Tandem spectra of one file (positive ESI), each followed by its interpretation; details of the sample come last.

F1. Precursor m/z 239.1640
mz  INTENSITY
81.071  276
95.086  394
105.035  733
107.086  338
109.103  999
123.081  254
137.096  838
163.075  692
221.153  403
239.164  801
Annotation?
The ion is C14H23O3+. It comes off at 270 s.

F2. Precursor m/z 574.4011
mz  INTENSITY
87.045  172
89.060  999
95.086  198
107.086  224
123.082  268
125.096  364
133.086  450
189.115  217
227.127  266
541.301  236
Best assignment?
Fragments with one fitting formula: 133.086 C6H13O3+, 107.086 C8H11+, 95.086 C7H11+, 89.060 C4H9O2+, 87.045 C4H7O2+. Commonly read as 133.086 (polyethylene glycol unit), 89.060 (polyethylene glycol unit), though other structures fit. No formula scored well. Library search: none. It comes off at 270 s.

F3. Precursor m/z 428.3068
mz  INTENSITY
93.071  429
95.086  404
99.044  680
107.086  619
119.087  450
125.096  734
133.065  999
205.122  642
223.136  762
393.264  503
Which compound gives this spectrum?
Fragments with one fitting formula: 107.086 C8H11+, 99.044 C5H7O2+, 95.086 C7H11+, 93.071 C7H9+. No formula scored well. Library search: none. It comes off at 270 s.

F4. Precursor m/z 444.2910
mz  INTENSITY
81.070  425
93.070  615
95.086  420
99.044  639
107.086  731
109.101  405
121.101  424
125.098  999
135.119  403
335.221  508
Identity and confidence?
Fragments with one fitting formula: 109.101 C8H13+, 107.086 C8H11+, 99.044 C5H7O2+, 95.086 C7H11+, 93.070 C7H9+, 81.070 C6H9+. No formula scored well. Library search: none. It comes off at 271 s.

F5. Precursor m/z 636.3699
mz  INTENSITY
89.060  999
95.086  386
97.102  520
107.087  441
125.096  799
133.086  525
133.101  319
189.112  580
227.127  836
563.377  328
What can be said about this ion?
Fragments with one fitting formula: 133.101 C10H13+, 133.086 C6H13O3+, 97.102 C7H13+, 95.086 C7H11+, 89.060 C4H9O2+. Commonly read as 133.086 (polyethylene glycol unit), 89.060 (polyethylene glycol unit), though other structures fit. No formula scored well. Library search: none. It comes off at 276 s.

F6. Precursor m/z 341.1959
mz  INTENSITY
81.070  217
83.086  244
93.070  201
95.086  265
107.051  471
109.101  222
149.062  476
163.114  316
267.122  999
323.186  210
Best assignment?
Tentative composition C18H29O6+. Confidence 0.86. It comes off at 282 s.
Peaks:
- 323.186: C18H27O5+ (H2O lost)
- 267.122: C14H19O5+ (C4H10O lost)
- 109.101: C8H13+
- 95.086: C7H11+
- 93.070: C7H9+
- 83.086: C6H11+
- 81.070: C6H9+

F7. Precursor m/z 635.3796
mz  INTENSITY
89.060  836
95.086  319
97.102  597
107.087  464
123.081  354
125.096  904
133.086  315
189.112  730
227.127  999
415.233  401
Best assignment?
Fragments with one fitting formula: 133.086 C6H13O3+, 97.102 C7H13+, 95.086 C7H11+, 89.060 C4H9O2+. Commonly read as 133.086 (polyethylene glycol unit), 89.060 (polyethylene glycol unit), though other structures fit. No formula scored well. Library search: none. It comes off at 289 s.

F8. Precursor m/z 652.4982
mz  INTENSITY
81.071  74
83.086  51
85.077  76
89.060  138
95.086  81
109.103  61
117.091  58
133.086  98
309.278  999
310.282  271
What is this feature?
Ion C34H70NO10+, likely [M+NH4]+ of C34H66O10; structure open. This scan alone may not settle the call. Confidence 0.79. It comes off at 352 s.
Possible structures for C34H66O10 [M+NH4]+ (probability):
- CCCCCCCCC=CCCCCCCCC(=O)OCCOCCOCCOCCOCCOCCOCCOCCO 0.41
- not listed 0.59
Peaks:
- 309.278: C20H37O2+
- 117.091: C6H13O2+
- 95.086: C7H11+
- 83.086: C6H11+
- 81.071: C6H9+

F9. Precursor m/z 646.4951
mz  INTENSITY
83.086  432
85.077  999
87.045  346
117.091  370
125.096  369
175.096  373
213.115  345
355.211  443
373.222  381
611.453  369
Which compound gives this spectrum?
Fragments with one fitting formula: 117.091 C6H13O2+, 87.045 C4H7O2+, 85.077 C4H9N2+, 83.086 C6H11+. No formula scored well. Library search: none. It comes off at 359 s.

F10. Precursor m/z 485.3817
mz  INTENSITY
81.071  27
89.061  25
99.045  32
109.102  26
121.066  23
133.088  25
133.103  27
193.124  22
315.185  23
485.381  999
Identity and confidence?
The ion is C26H54NaO6+. This ion alone may not settle the call. It comes off at 363 s.

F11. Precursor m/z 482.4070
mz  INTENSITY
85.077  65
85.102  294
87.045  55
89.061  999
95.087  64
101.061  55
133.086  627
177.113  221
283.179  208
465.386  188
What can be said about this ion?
Tentative composition C25H56NO7+. This scan alone may not settle the call. It comes off at 371 s.

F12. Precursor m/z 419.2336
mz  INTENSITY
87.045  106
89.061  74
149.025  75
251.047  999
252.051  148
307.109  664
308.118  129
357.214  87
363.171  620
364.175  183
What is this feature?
Precursor loses C4H8 to 363.171. Candidate ion formulas, none certain: C26H31N2O3+, score 0.27. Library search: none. It comes off at 386 s.

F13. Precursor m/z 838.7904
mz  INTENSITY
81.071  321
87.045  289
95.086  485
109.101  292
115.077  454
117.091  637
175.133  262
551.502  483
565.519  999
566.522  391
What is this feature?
Fragments with one fitting formula: 117.091 C6H13O2+, 109.101 C8H13+, 95.086 C7H11+, 87.045 C4H7O2+. No formula scored well. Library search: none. It comes off at 404 s.

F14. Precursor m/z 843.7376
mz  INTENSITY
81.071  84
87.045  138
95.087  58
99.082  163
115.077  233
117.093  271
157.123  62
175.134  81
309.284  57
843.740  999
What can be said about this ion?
Tentative composition C52H100NaO6+. It comes off at 435 s.

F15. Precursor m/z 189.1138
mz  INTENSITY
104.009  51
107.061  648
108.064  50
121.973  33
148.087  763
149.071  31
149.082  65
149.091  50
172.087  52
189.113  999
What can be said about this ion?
Tentative composition C10H13N4+. Confidence 0.88. It comes off at 464 s.
Peaks:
- 189.113: precursor
- 172.087: C10H10N3+ (NH3 lost)
- 149.082: C7H9N4+ (C3H4 lost)
- 148.087: C8H10N3+ (C2H3N lost)
- 107.061: C6H7N2+ (C4H6N2 lost)

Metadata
Source given for the study: environmental samples
Acquired on: Q Exactive
Preparation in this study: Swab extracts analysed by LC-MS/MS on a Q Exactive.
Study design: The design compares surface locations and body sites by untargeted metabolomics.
Sample metadata: area: Driver; material: car surface swab
Project: MS Human habitat Group 3
Accession: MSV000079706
